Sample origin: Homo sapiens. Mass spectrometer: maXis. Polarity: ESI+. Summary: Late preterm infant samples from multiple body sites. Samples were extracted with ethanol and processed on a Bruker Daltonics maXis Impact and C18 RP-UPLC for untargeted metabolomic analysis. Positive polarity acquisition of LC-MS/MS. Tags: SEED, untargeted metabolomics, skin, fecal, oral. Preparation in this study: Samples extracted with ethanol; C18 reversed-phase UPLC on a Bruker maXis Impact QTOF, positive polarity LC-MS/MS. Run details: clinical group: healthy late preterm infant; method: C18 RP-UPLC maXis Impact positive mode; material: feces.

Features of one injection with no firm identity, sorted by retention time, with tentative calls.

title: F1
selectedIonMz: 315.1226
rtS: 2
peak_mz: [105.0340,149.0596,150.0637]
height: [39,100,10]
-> [M+H]+ of C18H18O5, probably Diethylene glycol dibenzoate, O=C(OCCOCCOC(=O)c1ccccc1)c1ccccc1. This scan alone may not settle the call. (p = 0.73).
Peaks:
  105.0340: C7H5O+ benzoyl
  149.0596: C9H9O2+ (*CCOC(=O)c1ccccc1)
Chance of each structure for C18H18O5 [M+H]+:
  Diethylene glycol dibenzoate, O=C(OCCOCCOC(=O)c1ccccc1)c1ccccc1: 73%
  other: 27%

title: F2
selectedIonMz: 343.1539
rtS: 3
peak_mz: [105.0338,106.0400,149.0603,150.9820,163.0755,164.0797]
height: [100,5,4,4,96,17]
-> [M+H]+ of C20H22O5; best candidate, uncertain: Di(propylene glycol) dibenzoate, CC(COCC(C)OC(=O)c1ccccc1)OC(=O)c1ccccc1. Likely class: Benzene and substituted derivatives. (p = 0.61).
Peaks:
  105.0338: C7H5O+
  149.0603: C9H9O2+
  163.0755: C10H11O2+
Chance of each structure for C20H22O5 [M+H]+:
  Di(propylene glycol) dibenzoate, CC(COCC(C)OC(=O)c1ccccc1)OC(=O)c1ccccc1: 61%
  2-(2-benzoyloxypropoxy)propyl benzoate, CC(COC(=O)c1ccccc1)OCC(C)OC(=O)c1ccccc1: 11%
  3-(3-benzoyloxypropoxy)propyl benzoate, O=C(OCCCOCCCOC(=O)c1ccccc1)c1ccccc1: 10%
  2-(1-benzoyloxypropan-2-yloxy)propyl benzoate, CC(COC(=O)c1ccccc1)OC(C)COC(=O)c1ccccc1: 9%
  other: 9%

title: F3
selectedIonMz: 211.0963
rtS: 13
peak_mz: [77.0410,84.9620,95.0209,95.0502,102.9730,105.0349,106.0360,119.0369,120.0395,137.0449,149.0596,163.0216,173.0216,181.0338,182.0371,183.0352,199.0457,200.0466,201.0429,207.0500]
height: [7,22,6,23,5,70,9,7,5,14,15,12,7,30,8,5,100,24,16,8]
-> The ion is C11H15O4+. Much of the strong signal is not assigned to this ion.

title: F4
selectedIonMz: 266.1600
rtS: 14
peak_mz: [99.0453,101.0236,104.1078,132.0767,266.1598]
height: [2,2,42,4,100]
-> Best ion formula, uncertain: C11H24NO6+. (p = 0.81).
Peaks:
  99.0453: C5H7O2+
  101.0236: C4H5O3+
  104.1078: C5H14NO+
  266.1598: precursor
Chance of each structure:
  C[N+](C)(C)CCOC1OC(CO)C(O)C(O)C1O as [M]+: 30%
  5-aminopentyl beta-mannopyranoside, NCCCCCOC1OC(CO)C(O)C(O)C1O as [M+H]+: 5%
  other: 65%

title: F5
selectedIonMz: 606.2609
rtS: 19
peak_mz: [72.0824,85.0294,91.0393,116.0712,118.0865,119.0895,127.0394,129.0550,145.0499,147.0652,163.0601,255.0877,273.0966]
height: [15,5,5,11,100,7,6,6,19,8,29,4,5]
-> Best ion formula, uncertain: C23H44NO17+. (p = 0.50).
Peaks:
  72.0824: C4H10N+
  85.0294: C4H5O2+
  91.0393: C3H7O3+
  116.0712: C5H10NO2+
  118.0865: C5H12NO2+
  127.0394: C6H7O3+
  129.0550: C6H9O3+
  145.0499: C6H9O4+
  147.0652: C6H11O4+
  163.0601: C6H11O5+
  255.0877: C12H15O6+
  273.0966: C12H17O7+

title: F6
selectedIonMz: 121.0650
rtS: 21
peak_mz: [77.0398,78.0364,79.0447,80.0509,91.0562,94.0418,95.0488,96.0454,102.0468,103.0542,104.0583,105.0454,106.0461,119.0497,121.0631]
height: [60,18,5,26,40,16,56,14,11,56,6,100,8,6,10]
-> The ion is C8H9O+. (p = 1.00).
Peaks:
  77.0398: C6H5+ (loss of C2H4O)
  91.0562: C7H7+ (loss of CH2O)
  95.0488: C6H7O+ (loss of C2H2)
  103.0542: C8H7+ (loss of H2O)

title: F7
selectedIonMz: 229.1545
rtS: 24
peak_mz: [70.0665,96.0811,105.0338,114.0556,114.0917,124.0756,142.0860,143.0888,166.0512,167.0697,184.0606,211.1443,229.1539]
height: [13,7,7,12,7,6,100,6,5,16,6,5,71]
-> [M]+ of C11H21N2O3; best candidate, uncertain: Tmap, CC(C(=O)N1CCCC1C(=O)[O-])[N+](C)(C)C. (p = 0.64).
Peaks:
  70.0665: C4H8N+
  96.0811: C6H10N+
  105.0338: C7H5O+
  114.0556: C5H8NO2+
  114.0917: C6H12NO+
  124.0756: C7H10NO+
  142.0860: C7H12NO2+ (loss of C4H9NO)
  211.1443: C11H19N2O2+ (loss of H2O)
  229.1539: precursor
Chance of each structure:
  Tmap, CC(C(=O)N1CCCC1C(=O)[O-])[N+](C)(C)C as [M]+: 64%
  C[N+](C)(C)CCC(=O)N1CCCC1C(=O)O as [M]+ (in silico): 3%
  other: 33%

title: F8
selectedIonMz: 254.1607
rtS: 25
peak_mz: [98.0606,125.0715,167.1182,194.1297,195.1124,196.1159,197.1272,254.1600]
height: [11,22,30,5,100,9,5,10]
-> [M+H]+ of C11H19N5O2; a weak lead is Verpacamide A, NC(N)=NCCCC1NC(=O)C2CCCN2C1=O or something close to it. (p = 0.68).
Peaks:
  98.0606: C5H8NO+
  125.0715: C6H9N2O+
  167.1182: C9H15N2O+ (loss of C2H5N3O)
  194.1297: C10H16N3O+ (loss of CH4N2O)
  254.1600: precursor
Chance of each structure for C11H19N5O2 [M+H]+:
  Verpacamide A, NC(N)=NCCCC1NC(=O)C2CCCN2C1=O: 68%
  other: 32%

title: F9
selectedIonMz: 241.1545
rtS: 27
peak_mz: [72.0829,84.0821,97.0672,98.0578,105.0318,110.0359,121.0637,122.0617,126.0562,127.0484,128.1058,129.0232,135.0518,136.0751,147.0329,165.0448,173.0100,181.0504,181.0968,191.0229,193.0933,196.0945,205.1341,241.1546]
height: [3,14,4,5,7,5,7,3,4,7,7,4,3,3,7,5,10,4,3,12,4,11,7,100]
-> The ion is C12H21N2O3+. This scan alone may not settle the call.

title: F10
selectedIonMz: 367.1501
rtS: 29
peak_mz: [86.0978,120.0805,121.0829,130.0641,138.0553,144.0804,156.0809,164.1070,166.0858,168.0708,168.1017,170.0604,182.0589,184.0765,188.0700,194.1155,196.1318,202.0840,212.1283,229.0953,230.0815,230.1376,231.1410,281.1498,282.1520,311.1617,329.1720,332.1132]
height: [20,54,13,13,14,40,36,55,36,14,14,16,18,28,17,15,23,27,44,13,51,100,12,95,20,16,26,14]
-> Best ion formula, uncertain: C17H23N2O7+. This scan alone may not settle the call. (p = 0.87).
Peaks:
  86.0978: C5H12N+
  120.0805: C8H10N+
  130.0641: C9H8N+
  138.0553: C7H8NO2+
  144.0804: C10H10N+
  156.0809: C11H10N+
  164.1070: C10H14NO+
  166.0858: C9H12NO2+
  168.1017: C9H14NO2+
  170.0604: C11H8NO+
  184.0765: C12H10NO+
  188.0700: C11H10NO2+
  196.1318: C11H18NO2+
  212.1283: C11H18NO3+
  230.0815: C13H12NO3+
  230.1376: C11H20NO4+
  281.1498: C14H21N2O4+ (loss of C3H2O3)
  311.1617: C15H23N2O5+ (loss of C2O2)
  332.1132: C17H18NO6+ (loss of H2O + NH3)
Chance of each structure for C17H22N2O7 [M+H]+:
  1-beta-D-Glucopyranosyl-L-tryptophan, NC(Cc1cn(C2OC(CO)C(O)C(O)C2O)c2ccccc12)C(=O)O: 11%
  Tryptophan 2-C-mannoside, NC(Cc1c(C2OC(CO)C(O)C(O)C2O)[nH]c2ccccc12)C(=O)O: 5%
  other: 84%

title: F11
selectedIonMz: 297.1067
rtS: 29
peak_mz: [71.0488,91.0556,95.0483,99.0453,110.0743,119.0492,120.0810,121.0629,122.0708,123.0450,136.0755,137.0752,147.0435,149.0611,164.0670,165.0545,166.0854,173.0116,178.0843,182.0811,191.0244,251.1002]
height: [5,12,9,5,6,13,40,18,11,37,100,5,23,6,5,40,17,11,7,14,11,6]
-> [M+H]+ of C13H16N2O6; best candidate, uncertain: NC(CC(=O)NC(Cc1ccc(O)cc1)C(=O)O)C(=O)O. (p = 0.57).
Peaks:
  71.0488: C4H7O+
  91.0556: C7H7+
  95.0483: C6H7O+
  99.0453: C5H7O2+
  119.0492: C8H7O+
  120.0810: C8H10N+
  121.0629: C3H9N2O3+
  123.0450: C7H7O2+
  136.0755: C8H10NO+
  147.0435: C9H7O2+
  149.0611: C9H9O2+
  165.0545: C9H9O3+
  166.0854: C9H12NO2+
  182.0811: C9H12NO3+
Chance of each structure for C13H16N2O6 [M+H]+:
  NC(CC(=O)NC(Cc1ccc(O)cc1)C(=O)O)C(=O)O: 57%
  Aspartyltyrosine, NC(CC(=O)O)C(=O)NC(Cc1ccc(O)cc1)C(=O)O: 12%
  NC(CC(=O)OC(=O)C(N)Cc1ccc(O)cc1)C(=O)O: 3%
  other: 28%

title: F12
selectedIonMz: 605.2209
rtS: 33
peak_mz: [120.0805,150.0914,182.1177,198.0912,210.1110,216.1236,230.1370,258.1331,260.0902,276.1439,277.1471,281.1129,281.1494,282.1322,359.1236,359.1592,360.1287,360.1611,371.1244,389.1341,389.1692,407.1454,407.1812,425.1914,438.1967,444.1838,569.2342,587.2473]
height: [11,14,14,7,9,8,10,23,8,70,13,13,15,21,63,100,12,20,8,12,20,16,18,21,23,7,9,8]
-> Best ion formula, uncertain: C25H37N2O15+. This scan alone may not settle the call. (p = 0.67).
Peaks:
  120.0805: C8H10N+
  150.0914: C9H12NO+
  182.1177: C10H16NO2+
  198.0912: C13H12NO+
  216.1236: C10H18NO4+
  258.1331: C12H20NO5+
  276.1439: C12H22NO6+
  281.1129: C13H17N2O5+
  281.1494: C14H21N2O4+
  425.1914: C20H29N2O8+
  438.1967: C18H32NO11+

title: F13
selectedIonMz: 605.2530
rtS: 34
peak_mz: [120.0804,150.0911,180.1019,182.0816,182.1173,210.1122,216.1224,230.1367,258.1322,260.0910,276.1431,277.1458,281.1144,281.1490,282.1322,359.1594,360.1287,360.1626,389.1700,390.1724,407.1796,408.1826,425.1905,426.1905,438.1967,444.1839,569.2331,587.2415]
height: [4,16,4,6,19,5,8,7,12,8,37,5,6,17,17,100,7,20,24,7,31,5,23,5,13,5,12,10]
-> C26H41N2O14+; most likely C26H40N2O14 as [M+H]+. No structure assigned. This scan alone may not settle the call. (p = 0.71).
Peaks:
  120.0804: C8H10N+
  150.0911: C9H12NO+
  180.1019: C10H14NO2+
  182.0816: C9H12NO3+
  182.1173: C10H16NO2+
  210.1122: C11H16NO3+
  216.1224: C10H18NO4+
  258.1322: C12H20NO5+
  260.0910: C14H14NO4+
  276.1431: C12H22NO6+
  281.1144: C13H17N2O5+
  281.1490: C14H21N2O4+
  360.1287: C15H22NO9+
  426.1905: C24H28NO6+
  569.2331: C26H37N2O12+ (loss of 2 H2O)
  587.2415: C26H39N2O13+ (loss of H2O)
Chance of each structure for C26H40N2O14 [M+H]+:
  CC(C)C(NCC1(O)OCC(O)C(OC2OC(CO)C(O)C(O)C2O)C1O)C(=O)NC(Cc1ccc(O)cc1)C(=O)O (in silico): 10%
  CC(C)C(NCC(=O)C(O)C(OC1OC(CO)C(O)C(O)C1O)C(O)CO)C(=O)NC(Cc1ccc(O)cc1)C(=O)O (in silico): 3%
  other: 87%

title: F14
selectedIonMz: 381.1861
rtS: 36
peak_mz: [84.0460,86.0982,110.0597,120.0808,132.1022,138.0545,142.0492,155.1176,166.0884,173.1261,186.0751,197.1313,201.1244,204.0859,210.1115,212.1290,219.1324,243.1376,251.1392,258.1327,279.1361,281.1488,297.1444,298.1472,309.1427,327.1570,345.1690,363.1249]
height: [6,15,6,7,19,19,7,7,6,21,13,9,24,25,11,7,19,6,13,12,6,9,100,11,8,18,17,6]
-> C15H29N2O9+; most likely C15H28N2O9 as [M+H]+. No structure assigned. Likely class: Carboxylic acids and derivatives. (p = 0.89).
Peaks:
  84.0460: C4H6NO+
  86.0982: C5H12N+
  110.0597: C6H8NO+
  120.0808: C8H10N+
  132.1022: C6H14NO2+
  138.0545: C7H8NO2+
  142.0492: C6H8NO3+
  155.1176: C8H15N2O+
  166.0884: C9H12NO2+
  186.0751: C8H12NO4+
  201.1244: C9H17N2O3+
  204.0859: C8H14NO5+
  212.1290: C11H18NO3+
  219.1324: C9H19N2O4+
  243.1376: C11H19N2O4+
  251.1392: C13H19N2O3+
  258.1327: C12H20NO5+
  279.1361: C14H19N2O4+
  281.1488: C14H21N2O4+
  297.1444: C14H21N2O5+ (loss of CH8O4)
  327.1570: C15H23N2O6+ (loss of 3 H2O)
  345.1690: C15H25N2O7+ (loss of 2 H2O)

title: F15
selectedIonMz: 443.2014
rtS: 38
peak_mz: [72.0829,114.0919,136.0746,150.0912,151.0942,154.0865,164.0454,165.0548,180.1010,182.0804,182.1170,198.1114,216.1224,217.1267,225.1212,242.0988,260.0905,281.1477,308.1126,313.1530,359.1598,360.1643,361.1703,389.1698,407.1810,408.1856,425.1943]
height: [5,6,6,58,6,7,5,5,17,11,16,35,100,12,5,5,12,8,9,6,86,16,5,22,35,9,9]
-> C20H31N2O9+; most likely C20H30N2O9 as [M+H]+. No structure assigned. Likely class: Carboxylic acids and derivatives. (p = 0.84).
Peaks:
  72.0829: C4H10N+
  114.0919: C6H12NO+
  136.0746: C8H10NO+
  150.0912: C9H12NO+
  154.0865: C8H12NO2+
  165.0548: C9H9O3+
  180.1010: C10H14NO2+
  182.0804: C9H12NO3+
  182.1170: C10H16NO2+
  198.1114: C10H16NO3+
  216.1224: C10H18NO4+
  242.0988: C18H12N+
  308.1126: C15H18NO6+
  359.1598: C19H23N2O5+ (loss of CH8O4)
  407.1810: C20H27N2O7+ (loss of 2 H2O)
  425.1943: C20H29N2O8+ (loss of H2O)
Chance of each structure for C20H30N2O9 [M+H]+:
  CC(C)C(NCC1(O)OCC(O)C(O)C1O)C(=O)NC(Cc1ccc(O)cc1)C(=O)O: 18%
  CC(C)C(NCC(=O)C(O)C(O)C(O)CO)C(=O)NC(Cc1ccc(O)cc1)C(=O)O (in silico): 10%
  other: 72%

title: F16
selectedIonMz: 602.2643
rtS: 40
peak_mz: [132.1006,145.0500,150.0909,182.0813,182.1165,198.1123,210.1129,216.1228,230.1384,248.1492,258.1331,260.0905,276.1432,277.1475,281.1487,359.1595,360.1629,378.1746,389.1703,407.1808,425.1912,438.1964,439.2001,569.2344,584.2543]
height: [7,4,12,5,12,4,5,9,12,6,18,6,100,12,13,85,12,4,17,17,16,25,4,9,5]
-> C24H44NO16+; most likely C24H43NO16 as [M+H]+. No structure assigned. This scan alone may not settle the call. (p = 0.85).
Peaks:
  132.1006: C6H14NO2+
  145.0500: C6H9O4+
  150.0909: C9H12NO+
  182.0813: C9H12NO3+
  182.1165: C10H16NO2+
  198.1123: C10H16NO3+
  210.1129: C11H16NO3+
  216.1228: C10H18NO4+
  230.1384: C11H20NO4+
  248.1492: C11H22NO5+
  258.1331: C12H20NO5+
  276.1432: C12H22NO6+
  378.1746: C16H28NO9+
  438.1964: C18H32NO11+
  584.2543: C24H42NO15+ (loss of H2O)

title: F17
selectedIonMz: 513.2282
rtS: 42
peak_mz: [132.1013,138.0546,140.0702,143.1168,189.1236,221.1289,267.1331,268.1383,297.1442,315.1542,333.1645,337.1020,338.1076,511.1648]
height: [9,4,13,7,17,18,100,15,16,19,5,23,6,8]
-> C20H37N2O13+; most likely C20H36N2O13 as [M+H]+. No structure assigned. (p = 0.75).
Peaks:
  132.1013: C6H14NO2+
  138.0546: C7H8NO2+
  140.0702: C7H10NO2+
  143.1168: C7H15N2O+
  189.1236: C8H17N2O3+
  221.1289: C12H17N2O2+
  267.1331: C13H19N2O4+
  315.1542: C14H23N2O6+
  333.1645: C14H25N2O7+

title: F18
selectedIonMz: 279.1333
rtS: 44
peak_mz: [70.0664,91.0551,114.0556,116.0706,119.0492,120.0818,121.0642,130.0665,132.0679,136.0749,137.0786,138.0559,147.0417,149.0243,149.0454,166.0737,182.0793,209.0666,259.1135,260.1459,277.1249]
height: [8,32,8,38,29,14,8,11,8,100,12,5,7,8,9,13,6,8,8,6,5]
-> [M+H]+ of C14H18N2O4; probably tyrosyl-proline, NC(Cc1ccc(O)cc1)C(=O)N1CCCC1C(=O)O or a near isomer. Likely class: Carboxylic acids and derivatives. (p = 0.75).
Peaks:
  70.0664: C4H8N+
  91.0551: C7H7+
  114.0556: C5H8NO2+
  116.0706: C5H10NO2+
  119.0492: C8H7O+
  120.0818: C8H10N+
  121.0642: C8H9O+
  130.0665: C9H8N+
  132.0679: C5H10NO3+
  136.0749: C8H10NO+
  138.0559: C7H8NO2+
  147.0417: C4H7N2O4+
  149.0243: C8H5O3+
Chance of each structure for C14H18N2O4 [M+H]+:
  tyrosyl-proline, NC(Cc1ccc(O)cc1)C(=O)N1CCCC1C(=O)O: 75%
  other: 25%

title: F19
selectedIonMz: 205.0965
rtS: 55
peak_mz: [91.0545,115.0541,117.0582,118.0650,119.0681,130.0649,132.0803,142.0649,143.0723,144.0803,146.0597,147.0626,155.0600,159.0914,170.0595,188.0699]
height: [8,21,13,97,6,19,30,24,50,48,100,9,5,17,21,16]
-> [M+H]+ of C11H12N2O2, probably Tryptophan, NC(Cc1c[nH]c2ccccc12)C(=O)O. Likely class: Indoles and derivatives. (p = 0.72).
Peaks:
  91.0545: C7H7+
  115.0541: C9H7+ (loss of C2H6N2O2)
  118.0650: C8H8N+ (*c1c[nH]c2ccccc12)
  130.0649: C9H8N+ indolylmethyl (quinolinium)
  132.0803: C9H10N+ (*Cc1c[nH]c2ccccc12)
  142.0649: C10H8N+ (loss of CH5NO2)
  144.0803: C10H10N+ (loss of CH3NO2)
  146.0597: C9H8NO+ (loss of C2H5NO)
  155.0600: C10H7N2+ (loss of CH6O2)
  159.0914: C10H11N2+ tryptophan immonium
  170.0595: C11H8NO+ (loss of H2O + NH3)
  188.0699: C11H10NO2+ (loss of NH3)
Chance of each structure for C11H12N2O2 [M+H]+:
  Tryptophan, NC(Cc1c[nH]c2ccccc12)C(=O)O: 72%
  other: 28%
